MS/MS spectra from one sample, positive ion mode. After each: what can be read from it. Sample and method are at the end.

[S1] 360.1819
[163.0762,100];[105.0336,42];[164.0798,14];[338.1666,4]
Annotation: The ion is C20H26NO5+. A better scan would help confirm this. (p = 0.93). RT = 0.9 min.
Fragment ions: 163.0762 = C10H11O2+; 105.0336 = C7H5O+

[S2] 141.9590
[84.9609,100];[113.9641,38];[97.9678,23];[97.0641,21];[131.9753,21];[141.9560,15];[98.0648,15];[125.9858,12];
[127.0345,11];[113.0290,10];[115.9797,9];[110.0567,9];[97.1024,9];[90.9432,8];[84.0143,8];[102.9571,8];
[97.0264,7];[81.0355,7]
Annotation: Likely inorganic or metal-containing ion. (p = 0.80). RT = 1.0 min

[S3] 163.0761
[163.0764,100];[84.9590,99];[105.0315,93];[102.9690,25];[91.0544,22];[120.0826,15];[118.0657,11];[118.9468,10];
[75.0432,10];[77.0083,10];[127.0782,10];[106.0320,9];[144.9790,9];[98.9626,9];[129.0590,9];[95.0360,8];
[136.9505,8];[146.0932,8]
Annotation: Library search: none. No formula scored well. Small ions: 118.0657 C8H8N+, 91.0544 C7H7+. Possible markers: 91.0544 (benzyl or tropylium). RT = 1.0 min

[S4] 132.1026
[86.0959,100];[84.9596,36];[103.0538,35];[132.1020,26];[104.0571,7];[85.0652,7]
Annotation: Tentatively Leucine, CC(C)CC(N)C(=O)O or a related isomer (C6H13NO2, [M+H]+). Class: Carboxylic acids and derivatives. (p = 0.60). RT = 1.0 min.
Chance of each structure for C6H13NO2 [M+H]+: Leucine, CC(C)CC(N)C(=O)O (0.60); Isoleucine, CCC(C)C(N)C(=O)O (0.05); none of these (0.35)
Fragment ions: 132.1020 = C6H14NO2+ precursor; 86.0959 = C5H12N+ (CH2O2 lost); 85.0652 = C5H9O+ (CH5NO lost)

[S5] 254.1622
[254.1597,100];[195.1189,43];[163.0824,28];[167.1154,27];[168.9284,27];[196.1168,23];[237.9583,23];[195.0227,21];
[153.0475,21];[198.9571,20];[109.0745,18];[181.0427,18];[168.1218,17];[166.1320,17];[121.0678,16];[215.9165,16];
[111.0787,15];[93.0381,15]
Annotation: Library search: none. No formula scored well. RT = 1.0 min

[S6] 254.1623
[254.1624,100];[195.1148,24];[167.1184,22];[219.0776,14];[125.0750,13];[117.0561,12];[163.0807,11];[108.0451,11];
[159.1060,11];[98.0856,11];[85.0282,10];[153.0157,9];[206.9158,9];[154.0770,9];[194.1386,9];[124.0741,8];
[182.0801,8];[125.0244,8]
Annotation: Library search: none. No formula scored well. Small ions: 167.1184 C9H15N2O+. RT = 1.0 min

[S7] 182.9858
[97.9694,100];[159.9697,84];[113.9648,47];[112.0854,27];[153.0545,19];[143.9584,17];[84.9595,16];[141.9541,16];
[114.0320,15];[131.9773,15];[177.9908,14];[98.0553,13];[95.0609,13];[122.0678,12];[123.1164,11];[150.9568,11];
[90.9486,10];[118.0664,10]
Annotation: Likely inorganic or metal-containing ion. A better scan would help confirm this. (p = 0.78). RT = 1.0 min

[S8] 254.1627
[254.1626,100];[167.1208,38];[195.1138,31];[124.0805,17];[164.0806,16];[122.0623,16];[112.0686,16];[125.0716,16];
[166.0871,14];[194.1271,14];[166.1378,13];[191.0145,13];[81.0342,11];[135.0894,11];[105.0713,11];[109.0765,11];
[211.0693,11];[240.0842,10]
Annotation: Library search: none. No formula scored well. Small ions: 125.0716 C6H9N2O+, 109.0765 C6H9N2+. RT = 1.0 min

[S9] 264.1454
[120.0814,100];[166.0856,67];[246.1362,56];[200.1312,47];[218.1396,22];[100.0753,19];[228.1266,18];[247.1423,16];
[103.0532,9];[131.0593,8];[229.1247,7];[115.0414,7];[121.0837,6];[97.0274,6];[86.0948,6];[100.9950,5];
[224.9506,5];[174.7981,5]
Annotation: Best ion formula, uncertain: C11H22NO6+. A better scan would help confirm this. RT = 1.0 min

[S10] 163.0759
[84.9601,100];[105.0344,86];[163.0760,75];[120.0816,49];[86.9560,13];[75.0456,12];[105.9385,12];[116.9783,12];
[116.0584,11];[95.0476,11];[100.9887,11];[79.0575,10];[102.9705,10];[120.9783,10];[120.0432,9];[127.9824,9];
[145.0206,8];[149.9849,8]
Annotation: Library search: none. No formula scored well. RT = 1.0 min

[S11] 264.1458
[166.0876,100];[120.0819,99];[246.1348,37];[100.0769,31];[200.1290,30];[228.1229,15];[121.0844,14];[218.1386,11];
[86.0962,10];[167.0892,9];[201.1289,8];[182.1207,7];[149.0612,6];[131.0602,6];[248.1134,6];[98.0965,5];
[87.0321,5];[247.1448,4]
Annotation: Best ion formula, uncertain: C11H22NO6+. A better scan would help confirm this. (p = 0.83). RT = 1.1 min.
Fragment ions: 248.1134 = C10H18NO6+ (CH4 lost); 246.1348 = C11H20NO5+ (H2O lost); 228.1229 = C11H18NO4+ (2 H2O lost); 218.1386 = C10H20NO4+ (CH2O2 lost); 200.1290 = C10H18NO3+ (CH2O2 + H2O lost); 166.0876 = C9H12NO2+ (C2H10O4 lost); 120.0819 = C8H10N+; 100.0769 = C5H10NO+; 98.0965 = C6H12N+; 86.0962 = C5H12N+

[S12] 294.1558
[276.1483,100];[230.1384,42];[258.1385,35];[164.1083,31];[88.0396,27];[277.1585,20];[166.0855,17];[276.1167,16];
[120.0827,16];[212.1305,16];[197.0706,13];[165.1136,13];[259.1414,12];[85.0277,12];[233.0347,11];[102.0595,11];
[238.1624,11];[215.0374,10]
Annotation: C12H24NO7+; most likely C12H23NO7 as [M+H]+. No structure assigned. RT = 1.1 min

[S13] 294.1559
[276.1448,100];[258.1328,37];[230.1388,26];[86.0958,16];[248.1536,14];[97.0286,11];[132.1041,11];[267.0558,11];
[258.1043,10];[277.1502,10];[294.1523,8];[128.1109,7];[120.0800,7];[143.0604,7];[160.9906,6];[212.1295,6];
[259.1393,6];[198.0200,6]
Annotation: C12H24NO7+; most likely C12H23NO7 as [M+H]+. No structure assigned. (p = 0.83). RT = 1.1 min.
Fragment ions: 294.1523 = C12H24NO7+ precursor; 276.1448 = C12H22NO6+ (H2O lost); 230.1388 = C11H20NO4+ (CH2O2 + H2O lost); 212.1295 = C11H18NO3+ (CH6O4 lost); 97.0286 = C5H5O2+; 86.0958 = C5H12N+

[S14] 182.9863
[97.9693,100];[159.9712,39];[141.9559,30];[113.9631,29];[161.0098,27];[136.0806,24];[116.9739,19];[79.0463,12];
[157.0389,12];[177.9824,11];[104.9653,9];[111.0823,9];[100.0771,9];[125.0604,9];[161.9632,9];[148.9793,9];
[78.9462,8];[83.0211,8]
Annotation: Likely inorganic or metal-containing ion. A better scan would help confirm this. (p = 0.78). RT = 1.1 min

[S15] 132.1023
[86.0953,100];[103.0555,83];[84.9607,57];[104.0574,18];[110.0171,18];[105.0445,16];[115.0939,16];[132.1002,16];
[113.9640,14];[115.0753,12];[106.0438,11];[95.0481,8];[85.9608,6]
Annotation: The ion is C6H14NO2+. A better scan would help confirm this. Some main peaks are unassigned, so the spectrum may be mixed. RT = 1.1 min

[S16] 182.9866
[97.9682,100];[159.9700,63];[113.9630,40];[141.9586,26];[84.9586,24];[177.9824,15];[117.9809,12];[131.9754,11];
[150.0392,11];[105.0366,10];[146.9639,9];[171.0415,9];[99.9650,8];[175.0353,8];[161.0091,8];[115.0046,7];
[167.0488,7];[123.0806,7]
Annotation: Likely inorganic or metal-containing ion. A better scan would help confirm this. (p = 0.72). RT = 1.2 min

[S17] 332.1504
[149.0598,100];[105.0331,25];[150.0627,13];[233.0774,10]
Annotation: Best structure, with high confidence: Diethylene glycol dibenzoate, O=C(OCCOCCOC(=O)c1ccccc1)c1ccccc1 (C18H18O5, [M+NH4]+). Class: Benzene and substituted derivatives. A better scan would help confirm this. (p = 0.91). RT = 1.2 min.
Chance of each structure for C18H18O5 [M+NH4]+: Diethylene glycol dibenzoate, O=C(OCCOCCOC(=O)c1ccccc1)c1ccccc1 (0.91); none of these (0.09)
Fragment ions: 149.0598 = C9H9O2+; 105.0331 = C7H5O+ benzoyl

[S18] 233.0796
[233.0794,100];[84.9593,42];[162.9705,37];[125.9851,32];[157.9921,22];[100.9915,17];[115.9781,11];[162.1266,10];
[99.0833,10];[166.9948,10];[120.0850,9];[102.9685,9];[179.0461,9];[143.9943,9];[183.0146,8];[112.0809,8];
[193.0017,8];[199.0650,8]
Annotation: Best ion formula, uncertain: C11H14NaO4+. This ion alone may not settle the call. Some main peaks are unassigned, so the spectrum may be mixed. RT = 1.2 min

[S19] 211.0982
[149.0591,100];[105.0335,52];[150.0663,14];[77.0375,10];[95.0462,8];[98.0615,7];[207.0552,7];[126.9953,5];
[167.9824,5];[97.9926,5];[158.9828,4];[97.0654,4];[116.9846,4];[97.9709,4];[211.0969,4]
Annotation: The ion is C11H15O4+. A better scan would help confirm this. RT = 1.2 min

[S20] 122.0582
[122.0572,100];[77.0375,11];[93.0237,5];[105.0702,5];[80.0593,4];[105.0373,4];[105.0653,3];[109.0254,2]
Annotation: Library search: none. No formula scored well. Neutral losses: CH3NO to 77.0375. RT = 1.2 min

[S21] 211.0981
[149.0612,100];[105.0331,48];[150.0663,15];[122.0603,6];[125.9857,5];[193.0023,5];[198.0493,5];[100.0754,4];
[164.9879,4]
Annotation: The ion is C11H15O4+. A better scan would help confirm this. Some main peaks are unassigned, so the spectrum may be mixed. RT = 1.2 min

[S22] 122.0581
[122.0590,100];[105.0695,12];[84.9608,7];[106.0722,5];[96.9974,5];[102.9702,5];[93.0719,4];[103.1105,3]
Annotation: Best ion formula, uncertain: C5H9NNaO+. This ion alone may not settle the call. RT = 1.2 min

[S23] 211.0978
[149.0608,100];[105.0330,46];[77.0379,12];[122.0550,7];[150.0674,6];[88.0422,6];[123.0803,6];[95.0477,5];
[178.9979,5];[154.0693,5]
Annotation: Likely 2-(2-Hydroxyethoxy)ethyl benzoate, O=C(OCCOCCO)c1ccccc1 (C11H14O4, [M+H]+). Class: Benzene and substituted derivatives. A better scan would help confirm this. (p = 0.77). RT = 1.2 min.
Chance of each structure for C11H14O4 [M+H]+: 2-(2-Hydroxyethoxy)ethyl benzoate, O=C(OCCOCCO)c1ccccc1 (0.77); none of these (0.23)
Fragment ions: 149.0608 = C9H9O2+ (C2H6O2 lost); 123.0803 = C8H11O+ (C3H4O3 lost); 105.0330 = C7H5O+ benzoyl; 77.0379 = C6H5+ phenyl

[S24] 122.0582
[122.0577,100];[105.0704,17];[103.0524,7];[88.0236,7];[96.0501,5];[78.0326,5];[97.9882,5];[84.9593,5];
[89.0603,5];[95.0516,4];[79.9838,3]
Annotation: Best ion formula, uncertain: C5H9NNaO+. This ion alone may not settle the call. RT = 1.2 min

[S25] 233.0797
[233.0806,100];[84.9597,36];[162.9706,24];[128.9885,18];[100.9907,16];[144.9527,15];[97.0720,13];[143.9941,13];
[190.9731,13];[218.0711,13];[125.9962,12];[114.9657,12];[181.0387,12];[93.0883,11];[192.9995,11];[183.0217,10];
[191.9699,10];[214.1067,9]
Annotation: The ion is C11H14NaO4+. This ion alone may not settle the call. Some main peaks are unassigned, so the spectrum may be mixed. RT = 1.2 min

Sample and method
Species: Homo sapiens
Mass spectrometer: maXis
Run details: extract: 90% EtOH; clinical group: vaginal birth; treatment: antibiotic use within <1 week; material: stool
Title: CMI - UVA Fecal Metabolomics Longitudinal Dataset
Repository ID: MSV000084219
